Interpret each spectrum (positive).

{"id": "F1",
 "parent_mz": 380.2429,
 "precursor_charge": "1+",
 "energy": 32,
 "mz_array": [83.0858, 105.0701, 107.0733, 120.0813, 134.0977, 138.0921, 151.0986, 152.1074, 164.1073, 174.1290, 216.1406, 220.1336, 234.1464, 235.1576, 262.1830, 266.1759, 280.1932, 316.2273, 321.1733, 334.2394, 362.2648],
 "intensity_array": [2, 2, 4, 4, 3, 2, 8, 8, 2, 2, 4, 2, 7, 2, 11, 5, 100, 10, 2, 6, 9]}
The ion is C21H34NO5+. The spectrum may be mixed. RT = 9.9 min

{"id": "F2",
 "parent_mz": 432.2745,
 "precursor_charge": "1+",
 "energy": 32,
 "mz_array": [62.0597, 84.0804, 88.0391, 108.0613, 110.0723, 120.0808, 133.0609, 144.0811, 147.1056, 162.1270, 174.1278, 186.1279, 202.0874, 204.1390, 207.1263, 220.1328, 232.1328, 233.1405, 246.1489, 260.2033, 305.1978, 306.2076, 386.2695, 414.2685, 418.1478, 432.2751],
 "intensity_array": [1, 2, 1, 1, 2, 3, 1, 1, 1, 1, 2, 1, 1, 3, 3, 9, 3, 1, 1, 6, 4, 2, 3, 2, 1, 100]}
Tentative composition C25H38NO5+. RT = 9.9 min.
Annotated peaks: m/z 62.0597 C2H8NO+ | m/z 84.0804 C5H10N+ | m/z 88.0391 C3H6NO2+ | m/z 120.0808 C8H10N+ | m/z 144.0811 C10H10N+ | m/z 162.1270 C11H16N+ | m/z 174.1278 C12H16N+ | m/z 186.1279 C13H16N+ | m/z 202.0874 C12H12NO2+ | m/z 204.1390 C13H18NO+ | m/z 207.1263 C12H17NO2+• | m/z 220.1328 C13H18NO2+ | m/z 232.1328 C14H18NO2+ | m/z 233.1405 C14H19NO2+• | m/z 246.1489 C15H20NO2+ | m/z 305.1978 C18H27NO3+• | m/z 306.2076 C18H28NO3+ | m/z 386.2695 C24H36NO3+ loss of CH2O2 | m/z 432.2751 precursor

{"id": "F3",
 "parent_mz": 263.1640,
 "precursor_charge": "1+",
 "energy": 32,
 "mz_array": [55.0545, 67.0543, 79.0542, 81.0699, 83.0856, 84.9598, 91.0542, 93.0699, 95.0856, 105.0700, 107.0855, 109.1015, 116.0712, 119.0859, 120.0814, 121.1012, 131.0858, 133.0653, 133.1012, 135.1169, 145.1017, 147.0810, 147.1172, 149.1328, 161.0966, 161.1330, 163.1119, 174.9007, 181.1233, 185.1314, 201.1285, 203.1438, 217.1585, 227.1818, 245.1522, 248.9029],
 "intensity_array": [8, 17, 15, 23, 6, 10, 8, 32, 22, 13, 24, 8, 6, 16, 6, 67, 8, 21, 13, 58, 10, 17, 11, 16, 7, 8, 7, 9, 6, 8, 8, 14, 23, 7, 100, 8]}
The ion is C16H23O3+. RT = 9.9 min.
Annotated peaks: m/z 55.0545 C4H7+ | m/z 67.0543 C5H7+ | m/z 79.0542 C6H7+ | m/z 81.0699 C6H9+ | m/z 83.0856 C6H11+ | m/z 91.0542 C7H7+ | m/z 93.0699 C7H9+ | m/z 95.0856 C7H11+ | m/z 105.0700 C8H9+ | m/z 107.0855 C8H11+ | m/z 109.1015 C8H13+ | m/z 119.0859 C9H11+ | m/z 121.1012 C9H13+ | m/z 131.0858 C10H11+ | m/z 133.0653 C9H9O+ | m/z 133.1012 C10H13+ | m/z 135.1169 C10H15+ | m/z 145.1017 C11H13+ | m/z 147.0810 C10H11O+ | m/z 147.1172 C11H15+ | m/z 149.1328 C11H17+ | m/z 161.0966 C11H13O+ | m/z 161.1330 C12H17+ | m/z 163.1119 C11H15O+ | m/z 181.1233 C11H17O2+ loss of C5H6O | m/z 201.1285 C14H17O+ loss of C2H6O2 | m/z 203.1438 C14H19O+ loss of C2H4O2 | m/z 217.1585 C15H21O+ loss of CH2O2

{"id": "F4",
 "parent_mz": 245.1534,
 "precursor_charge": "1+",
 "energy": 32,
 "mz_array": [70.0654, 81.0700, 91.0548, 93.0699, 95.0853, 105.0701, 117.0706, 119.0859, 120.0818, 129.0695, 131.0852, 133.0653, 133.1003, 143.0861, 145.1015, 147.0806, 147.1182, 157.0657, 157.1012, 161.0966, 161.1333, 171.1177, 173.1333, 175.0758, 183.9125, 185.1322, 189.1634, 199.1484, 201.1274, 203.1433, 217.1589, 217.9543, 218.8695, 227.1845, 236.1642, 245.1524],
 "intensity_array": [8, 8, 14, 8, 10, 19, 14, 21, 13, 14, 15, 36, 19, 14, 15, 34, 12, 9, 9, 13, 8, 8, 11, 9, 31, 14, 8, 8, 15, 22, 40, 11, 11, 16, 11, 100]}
Losses from the precursor: CO to 217.1589, C2H2O to 203.1433, C2H4O2 to 185.1322. Small ions: 157.1012 C12H13+, 145.1015 C11H13+, 143.0861 C11H11+, 131.0852 C10H11+, 129.0695 C10H9+, 119.0859 C9H11+, 105.0701 C8H9+, 95.0853 C7H11+, 93.0699 C7H9+, 91.0548 C7H7+, 81.0700 C6H9+, 70.0654 C4H8N+. Often a marker: 91.0548 (benzyl or tropylium), 70.0654 (proline immonium); isomers are possible. The spectrum may be mixed. RT = 9.9 min

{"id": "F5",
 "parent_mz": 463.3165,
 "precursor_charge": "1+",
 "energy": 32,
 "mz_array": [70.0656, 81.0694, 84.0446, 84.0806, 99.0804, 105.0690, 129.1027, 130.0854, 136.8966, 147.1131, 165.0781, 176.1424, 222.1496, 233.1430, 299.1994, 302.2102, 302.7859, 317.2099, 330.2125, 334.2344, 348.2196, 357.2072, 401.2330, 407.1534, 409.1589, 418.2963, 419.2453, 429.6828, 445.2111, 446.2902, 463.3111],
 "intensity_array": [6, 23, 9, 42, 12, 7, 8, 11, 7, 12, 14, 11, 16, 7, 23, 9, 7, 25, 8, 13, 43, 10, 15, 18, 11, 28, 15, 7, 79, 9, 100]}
Losses from the precursor: CH3NO to 418.2963. Small ions: 147.1131 C6H15N2O2+, 129.1027 C6H13N2O+, 99.0804 C6H11O+, 84.0806 C5H10N+, 84.0446 C4H6NO+, 81.0694 C6H9+, 70.0656 C4H8N+. Often a marker: 84.0806 (lysine or pipecolate immonium); isomers are possible. The spectrum may be mixed. RT = 9.9 min

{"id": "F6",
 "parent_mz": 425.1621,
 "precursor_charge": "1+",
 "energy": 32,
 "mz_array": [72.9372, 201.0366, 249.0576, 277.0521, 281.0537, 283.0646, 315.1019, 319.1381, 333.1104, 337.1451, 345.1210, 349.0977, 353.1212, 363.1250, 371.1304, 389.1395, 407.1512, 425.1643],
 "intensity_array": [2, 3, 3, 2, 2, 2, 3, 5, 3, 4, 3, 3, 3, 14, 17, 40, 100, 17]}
Losses from the precursor: H2O to 407.1512, 3 H2O to 371.1304. RT = 9.9 min

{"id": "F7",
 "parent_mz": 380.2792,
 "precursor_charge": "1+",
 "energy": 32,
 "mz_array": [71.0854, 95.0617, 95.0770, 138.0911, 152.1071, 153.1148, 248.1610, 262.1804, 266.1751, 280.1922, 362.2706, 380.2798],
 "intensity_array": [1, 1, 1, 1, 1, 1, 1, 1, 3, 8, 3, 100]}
Tentative composition C22H38NO4+. RT = 9.9 min

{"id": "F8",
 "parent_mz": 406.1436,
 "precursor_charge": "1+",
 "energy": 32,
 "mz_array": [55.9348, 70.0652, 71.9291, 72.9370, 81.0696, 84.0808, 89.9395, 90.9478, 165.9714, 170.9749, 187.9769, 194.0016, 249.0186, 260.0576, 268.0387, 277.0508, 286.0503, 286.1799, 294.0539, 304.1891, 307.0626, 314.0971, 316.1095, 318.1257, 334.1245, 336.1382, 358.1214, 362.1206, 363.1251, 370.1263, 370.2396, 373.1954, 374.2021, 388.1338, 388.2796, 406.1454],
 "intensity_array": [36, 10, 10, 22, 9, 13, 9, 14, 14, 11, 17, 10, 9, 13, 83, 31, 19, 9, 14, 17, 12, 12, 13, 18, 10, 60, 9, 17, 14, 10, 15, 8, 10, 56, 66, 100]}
Probably not a sample metabolite as such: iron adduct ion, FeC17H33NO4Cl+. RT = 9.9 min

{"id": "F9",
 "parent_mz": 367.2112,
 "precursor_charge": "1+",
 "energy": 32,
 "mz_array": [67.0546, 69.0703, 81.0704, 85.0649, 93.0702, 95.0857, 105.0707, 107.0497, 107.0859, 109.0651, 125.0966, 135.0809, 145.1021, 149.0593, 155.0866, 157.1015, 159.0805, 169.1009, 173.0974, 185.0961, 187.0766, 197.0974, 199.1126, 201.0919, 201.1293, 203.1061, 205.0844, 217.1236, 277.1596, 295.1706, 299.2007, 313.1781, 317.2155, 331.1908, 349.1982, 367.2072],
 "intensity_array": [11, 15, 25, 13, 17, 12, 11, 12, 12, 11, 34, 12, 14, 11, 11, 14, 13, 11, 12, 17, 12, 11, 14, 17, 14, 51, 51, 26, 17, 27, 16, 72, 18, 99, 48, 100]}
Losses from the precursor: 2 H2O to 331.1908. Small ions: 157.1015 C12H13+, 135.0809 C9H11O+, 125.0966 C8H13O+, 109.0651 C7H9O+, 107.0859 C8H11+, 107.0497 C7H7O+, 95.0857 C7H11+, 93.0702 C7H9+, 85.0649 C5H9O+, 81.0704 C6H9+, 69.0703 C5H9+, 67.0546 C5H7+. RT = 9.9 min

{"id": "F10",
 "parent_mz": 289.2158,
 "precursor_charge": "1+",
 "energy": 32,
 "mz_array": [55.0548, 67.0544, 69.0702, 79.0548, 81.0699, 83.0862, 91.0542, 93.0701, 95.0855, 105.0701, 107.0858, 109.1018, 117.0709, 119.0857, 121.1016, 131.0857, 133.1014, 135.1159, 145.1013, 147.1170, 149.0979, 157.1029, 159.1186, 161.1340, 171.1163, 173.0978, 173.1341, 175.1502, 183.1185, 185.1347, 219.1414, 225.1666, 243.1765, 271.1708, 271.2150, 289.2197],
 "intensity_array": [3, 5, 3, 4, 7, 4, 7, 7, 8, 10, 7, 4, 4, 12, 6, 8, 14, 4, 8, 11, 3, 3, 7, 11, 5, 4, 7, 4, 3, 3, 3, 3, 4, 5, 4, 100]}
Ranked ion formulas (unconfirmed): C19H29O2+ (72% of fragment height). Assuming C19H29O2+: fragments: 171.1163 C13H15+, 147.1170 C11H15+, 145.1013 C11H13+, 135.1159 C10H15+, 133.1014 C10H13+, 131.0857 C10H11+, 121.1016 C9H13+, 119.0857 C9H11+, 117.0709 C9H9+, 109.1018 C8H13+, 107.0858 C8H11+, 105.0701 C8H9+, 95.0855 C7H11+, 93.0701 C7H9+, 91.0542 C7H7+, 83.0862 C6H11+, 81.0699 C6H9+, 79.0548 C6H7+, 69.0702 C5H9+, 67.0544 C5H7+, 55.0548 C4H7+. RT = 9.9 min

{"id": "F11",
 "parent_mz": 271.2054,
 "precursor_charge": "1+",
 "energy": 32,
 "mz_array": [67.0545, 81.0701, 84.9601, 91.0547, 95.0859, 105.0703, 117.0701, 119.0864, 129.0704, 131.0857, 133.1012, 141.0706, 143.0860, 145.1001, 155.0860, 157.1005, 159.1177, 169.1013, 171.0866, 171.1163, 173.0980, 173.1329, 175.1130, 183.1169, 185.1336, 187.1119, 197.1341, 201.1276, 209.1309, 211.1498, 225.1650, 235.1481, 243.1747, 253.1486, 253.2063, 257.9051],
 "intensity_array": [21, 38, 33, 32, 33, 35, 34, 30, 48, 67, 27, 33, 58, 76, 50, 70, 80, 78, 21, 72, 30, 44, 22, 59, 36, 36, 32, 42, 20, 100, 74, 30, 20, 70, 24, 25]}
Losses from the precursor: C2H4 to 243.1747. Small ions: 173.1329 C13H17+, 171.1163 C13H15+, 169.1013 C13H13+, 155.0860 C12H11+, 143.0860 C11H11+, 133.1012 C10H13+, 131.0857 C10H11+, 129.0704 C10H9+, 117.0701 C9H9+, 105.0703 C8H9+, 95.0859 C7H11+, 91.0547 C7H7+, 81.0701 C6H9+, 67.0545 C5H7+. Often a marker: 91.0547 (benzyl or tropylium); isomers are possible. RT = 9.9 min

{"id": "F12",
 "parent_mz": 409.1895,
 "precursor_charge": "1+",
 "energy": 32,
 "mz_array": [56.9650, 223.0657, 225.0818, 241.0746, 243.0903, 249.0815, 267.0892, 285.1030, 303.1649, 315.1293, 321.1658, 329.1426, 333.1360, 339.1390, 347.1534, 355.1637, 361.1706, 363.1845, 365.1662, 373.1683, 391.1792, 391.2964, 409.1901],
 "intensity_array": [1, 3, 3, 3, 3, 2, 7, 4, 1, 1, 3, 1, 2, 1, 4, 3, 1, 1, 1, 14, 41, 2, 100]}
Reads as metal adduct ion. RT = 9.9 min

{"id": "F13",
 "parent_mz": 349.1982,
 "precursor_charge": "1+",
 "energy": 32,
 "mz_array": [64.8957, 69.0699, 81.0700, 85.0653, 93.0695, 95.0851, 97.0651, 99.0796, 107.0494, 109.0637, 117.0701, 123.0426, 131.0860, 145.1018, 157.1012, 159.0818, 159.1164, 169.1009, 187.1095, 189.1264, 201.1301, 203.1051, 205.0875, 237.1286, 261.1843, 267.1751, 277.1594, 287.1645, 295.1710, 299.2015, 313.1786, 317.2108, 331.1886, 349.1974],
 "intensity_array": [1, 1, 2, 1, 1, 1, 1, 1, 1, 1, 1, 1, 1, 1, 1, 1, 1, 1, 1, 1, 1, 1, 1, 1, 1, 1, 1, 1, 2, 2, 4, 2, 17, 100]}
Ion C18H30NaO5+, likely [M+Na]+ of C18H30O5; structure open. RT = 9.9 min.
Annotated peaks: m/z 81.0700 C6H9+ | m/z 85.0653 C5H9O+ | m/z 95.0851 C7H11+ | m/z 97.0651 C6H9O+ | m/z 99.0796 C6H11O+ | m/z 107.0494 C7H7O+ | m/z 117.0701 C9H9+ | m/z 131.0860 C10H11+ | m/z 145.1018 C11H13+ | m/z 159.1164 C12H15+ | m/z 169.1009 C13H13+ | m/z 187.1095 C11H16NaO+ | m/z 203.1051 C11H16NaO2+ | m/z 261.1843 C17H25O2+ loss of CH5NaO3 | m/z 331.1886 C18H28NaO4+ loss of H2O | m/z 349.1974 precursor

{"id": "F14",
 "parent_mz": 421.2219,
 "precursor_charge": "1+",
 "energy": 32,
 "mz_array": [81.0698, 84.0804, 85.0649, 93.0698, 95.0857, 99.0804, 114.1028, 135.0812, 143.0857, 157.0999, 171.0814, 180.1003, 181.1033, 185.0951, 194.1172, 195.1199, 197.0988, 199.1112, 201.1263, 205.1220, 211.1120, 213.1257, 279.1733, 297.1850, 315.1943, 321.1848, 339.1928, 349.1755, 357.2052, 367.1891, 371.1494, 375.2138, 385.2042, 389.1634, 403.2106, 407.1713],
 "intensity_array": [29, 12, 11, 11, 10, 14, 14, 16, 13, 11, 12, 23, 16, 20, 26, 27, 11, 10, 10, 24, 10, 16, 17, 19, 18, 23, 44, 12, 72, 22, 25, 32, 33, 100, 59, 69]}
Losses from the precursor: H2O to 403.2106, CH2O2 + H2O to 357.2052. Small ions: 143.0857 C11H11+, 114.1028 C5H12N3+, 99.0804 C6H11O+, 95.0857 C7H11+, 93.0698 C7H9+, 85.0649 C5H9O+, 84.0804 C5H10N+, 81.0698 C6H9+. RT = 9.9 min

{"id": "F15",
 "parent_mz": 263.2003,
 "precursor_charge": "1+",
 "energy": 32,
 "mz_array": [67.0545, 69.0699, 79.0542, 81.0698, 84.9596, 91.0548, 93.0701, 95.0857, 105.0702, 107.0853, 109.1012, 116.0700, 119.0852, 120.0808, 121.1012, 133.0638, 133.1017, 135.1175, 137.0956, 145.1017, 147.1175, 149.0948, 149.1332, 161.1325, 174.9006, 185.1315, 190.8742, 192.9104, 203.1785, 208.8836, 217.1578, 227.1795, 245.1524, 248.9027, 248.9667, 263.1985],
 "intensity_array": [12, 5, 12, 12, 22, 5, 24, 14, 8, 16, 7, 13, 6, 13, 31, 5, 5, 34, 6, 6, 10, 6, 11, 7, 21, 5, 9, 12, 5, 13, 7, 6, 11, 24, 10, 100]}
Losses from the precursor: 2 H2O to 227.1795, C2H6O to 217.1578, C2H4O2 to 203.1785. Small ions: 161.1325 C12H17+, 149.1332 C11H17+, 147.1175 C11H15+, 145.1017 C11H13+, 135.1175 C10H15+, 133.1017 C10H13+, 121.1012 C9H13+, 119.0852 C9H11+, 109.1012 C8H13+, 107.0853 C8H11+, 105.0702 C8H9+, 95.0857 C7H11+, 93.0701 C7H9+, 91.0548 C7H7+, 81.0698 C6H9+, 79.0542 C6H7+, 69.0699 C5H9+, 67.0545 C5H7+. RT = 9.9 min

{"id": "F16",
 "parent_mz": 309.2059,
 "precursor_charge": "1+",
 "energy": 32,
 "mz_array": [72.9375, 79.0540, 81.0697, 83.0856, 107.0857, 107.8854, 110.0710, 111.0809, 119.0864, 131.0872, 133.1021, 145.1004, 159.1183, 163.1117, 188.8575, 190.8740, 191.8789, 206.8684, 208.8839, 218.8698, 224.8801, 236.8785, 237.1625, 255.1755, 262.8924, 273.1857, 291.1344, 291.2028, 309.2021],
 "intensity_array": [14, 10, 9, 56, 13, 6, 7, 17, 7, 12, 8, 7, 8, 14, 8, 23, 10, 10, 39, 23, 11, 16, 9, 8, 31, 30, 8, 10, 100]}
Losses from the precursor: 2 H2O to 273.1857, 3 H2O to 255.1755. Small ions: 163.1117 C11H15O+, 111.0809 C7H11O+, 110.0710 C5H8N3+, 107.0857 C8H11+, 83.0856 C6H11+, 81.0697 C6H9+, 79.0540 C6H7+. RT = 9.9 min

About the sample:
Source: Homo sapiens
MS platform: Thermo Q Exactive HF-X Orbitrap
This injection: clinical group: normal semen quality; material: seminal plasma; birth outcome: Live birth; chromatography: Reversed phase; Acquity UPLC HSS T3 C18 (100 x 2.1mm, 1.8um); seminal quality: NSQ
Study: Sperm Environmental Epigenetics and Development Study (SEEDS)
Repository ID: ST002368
